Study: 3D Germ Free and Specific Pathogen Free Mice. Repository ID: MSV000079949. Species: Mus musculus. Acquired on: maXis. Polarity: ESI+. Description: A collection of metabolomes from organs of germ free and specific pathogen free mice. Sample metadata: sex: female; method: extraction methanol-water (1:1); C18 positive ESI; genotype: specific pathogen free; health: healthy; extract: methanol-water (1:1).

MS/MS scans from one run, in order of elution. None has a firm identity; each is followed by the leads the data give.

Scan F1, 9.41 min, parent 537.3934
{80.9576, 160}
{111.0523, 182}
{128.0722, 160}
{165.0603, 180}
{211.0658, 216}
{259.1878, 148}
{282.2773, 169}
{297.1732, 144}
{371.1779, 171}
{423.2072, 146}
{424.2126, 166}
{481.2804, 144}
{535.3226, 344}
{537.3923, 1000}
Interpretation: Best ion formula, uncertain: C35H53O4+. A better scan would help confirm this. Much of the strong signal is not assigned to this ion.

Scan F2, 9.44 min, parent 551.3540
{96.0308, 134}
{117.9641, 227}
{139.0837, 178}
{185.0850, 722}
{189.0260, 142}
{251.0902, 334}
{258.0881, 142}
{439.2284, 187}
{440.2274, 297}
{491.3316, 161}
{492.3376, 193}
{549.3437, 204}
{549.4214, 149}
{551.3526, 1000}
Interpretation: Best ion formula, uncertain: C29H52NaO8+. A better scan would help confirm this. Much of the strong signal is not assigned to this ion.

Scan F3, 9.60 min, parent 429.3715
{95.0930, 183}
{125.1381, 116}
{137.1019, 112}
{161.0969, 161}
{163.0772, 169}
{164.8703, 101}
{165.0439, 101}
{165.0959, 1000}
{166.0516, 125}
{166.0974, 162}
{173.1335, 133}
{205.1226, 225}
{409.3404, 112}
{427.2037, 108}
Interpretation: Composition C29H49O2+; not identified further. Much of the strong signal is not assigned to this ion.

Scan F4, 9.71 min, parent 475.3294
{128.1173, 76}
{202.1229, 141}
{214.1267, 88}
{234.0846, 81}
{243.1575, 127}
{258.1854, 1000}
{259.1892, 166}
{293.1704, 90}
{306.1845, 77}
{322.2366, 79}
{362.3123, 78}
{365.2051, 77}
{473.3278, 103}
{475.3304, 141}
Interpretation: Small ions: 128.1173 C6H14N3+.

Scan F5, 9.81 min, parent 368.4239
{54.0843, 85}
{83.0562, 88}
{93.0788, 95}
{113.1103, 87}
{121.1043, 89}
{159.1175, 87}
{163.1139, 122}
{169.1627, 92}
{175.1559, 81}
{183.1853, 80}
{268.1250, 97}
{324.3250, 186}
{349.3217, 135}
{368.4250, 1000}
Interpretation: Best ion formula, uncertain: C25H54N+. A better scan would help confirm this.

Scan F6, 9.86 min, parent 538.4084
{121.1305, 142}
{162.1303, 97}
{163.1171, 198}
{180.0964, 105}
{190.1241, 292}
{191.1527, 104}
{209.1210, 186} = C15H15N+•
{236.1291, 1000} = C13H18NO3+
{237.1330, 109}
{252.1306, 100}
{254.1386, 303} = C13H20NO4+
{282.2789, 111} = C18H36NO+
{413.2704, 126}
{535.3815, 126}
Interpretation: Best ion formula, uncertain: C31H56NO6+.
Ranked candidates for C31H55NO6 [M+H]+: Malyngamide E, CCCCCCCC(C)CC(CC=CCCC(=O)NC(COC)C(O)C1=CC(C)C(O)C(C)(C)C1=O)OC: 19%; something else: 81%

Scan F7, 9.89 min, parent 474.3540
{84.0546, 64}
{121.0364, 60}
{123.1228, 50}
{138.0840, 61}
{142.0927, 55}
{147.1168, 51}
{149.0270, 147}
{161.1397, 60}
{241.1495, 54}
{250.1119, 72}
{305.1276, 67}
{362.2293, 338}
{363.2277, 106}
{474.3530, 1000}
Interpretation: Small ions: 161.1397 C6H17N4O+, 147.1168 C11H15+.

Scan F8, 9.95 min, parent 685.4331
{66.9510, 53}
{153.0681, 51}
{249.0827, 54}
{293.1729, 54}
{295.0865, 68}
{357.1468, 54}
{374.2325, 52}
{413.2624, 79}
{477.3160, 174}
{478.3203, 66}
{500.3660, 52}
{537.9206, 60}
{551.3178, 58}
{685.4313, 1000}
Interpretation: Best ion formula, uncertain: C42H63NaO4P+. Another ion of the same compound would help confirm this.

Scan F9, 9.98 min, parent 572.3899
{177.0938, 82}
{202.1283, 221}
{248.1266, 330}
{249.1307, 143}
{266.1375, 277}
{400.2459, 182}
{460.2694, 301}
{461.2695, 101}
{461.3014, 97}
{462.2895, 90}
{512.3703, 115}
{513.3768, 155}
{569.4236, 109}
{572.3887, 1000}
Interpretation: Mass differences fit C2H4O2 to 512.3703.

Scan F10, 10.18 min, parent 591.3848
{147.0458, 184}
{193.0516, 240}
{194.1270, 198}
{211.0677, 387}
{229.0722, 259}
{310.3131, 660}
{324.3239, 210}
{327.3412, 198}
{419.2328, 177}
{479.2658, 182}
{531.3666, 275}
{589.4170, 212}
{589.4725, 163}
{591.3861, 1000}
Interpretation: Best ion formula, uncertain: C34H55O8+. A better scan would help confirm this. Much of the strong signal is not assigned to this ion.

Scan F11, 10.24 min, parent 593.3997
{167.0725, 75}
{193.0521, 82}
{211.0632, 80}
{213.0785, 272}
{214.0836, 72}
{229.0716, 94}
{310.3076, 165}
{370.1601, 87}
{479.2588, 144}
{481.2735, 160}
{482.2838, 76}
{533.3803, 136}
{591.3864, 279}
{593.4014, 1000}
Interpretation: Best ion formula, uncertain: C32H58NaO8+. A better scan would help confirm this.

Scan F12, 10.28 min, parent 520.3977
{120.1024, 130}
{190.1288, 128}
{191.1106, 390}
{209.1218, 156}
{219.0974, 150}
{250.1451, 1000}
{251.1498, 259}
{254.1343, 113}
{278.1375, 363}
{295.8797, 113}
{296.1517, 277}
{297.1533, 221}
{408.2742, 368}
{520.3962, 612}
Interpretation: Best ion formula, uncertain: C31H54NO5+. A better scan would help confirm this.

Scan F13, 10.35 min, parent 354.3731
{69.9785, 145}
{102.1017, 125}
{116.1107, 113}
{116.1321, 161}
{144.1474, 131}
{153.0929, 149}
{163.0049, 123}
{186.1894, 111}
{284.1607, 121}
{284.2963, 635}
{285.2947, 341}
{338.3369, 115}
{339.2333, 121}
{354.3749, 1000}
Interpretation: Best ion formula, uncertain: C23H48NO+. Much of the strong signal is not assigned to this ion.

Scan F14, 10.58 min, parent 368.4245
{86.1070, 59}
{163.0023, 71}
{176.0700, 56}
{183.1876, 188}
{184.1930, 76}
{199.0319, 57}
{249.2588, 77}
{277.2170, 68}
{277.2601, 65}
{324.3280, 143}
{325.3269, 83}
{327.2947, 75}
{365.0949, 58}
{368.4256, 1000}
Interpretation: Best ion formula, uncertain: C25H54N+. A better scan would help confirm this.

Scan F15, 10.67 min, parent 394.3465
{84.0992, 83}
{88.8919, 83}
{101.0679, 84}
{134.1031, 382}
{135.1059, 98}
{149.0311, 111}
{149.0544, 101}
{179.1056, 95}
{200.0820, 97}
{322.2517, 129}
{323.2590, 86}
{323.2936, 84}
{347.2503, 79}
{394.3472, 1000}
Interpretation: Best ion formula, uncertain: C28H44N+. A better scan would help confirm this.
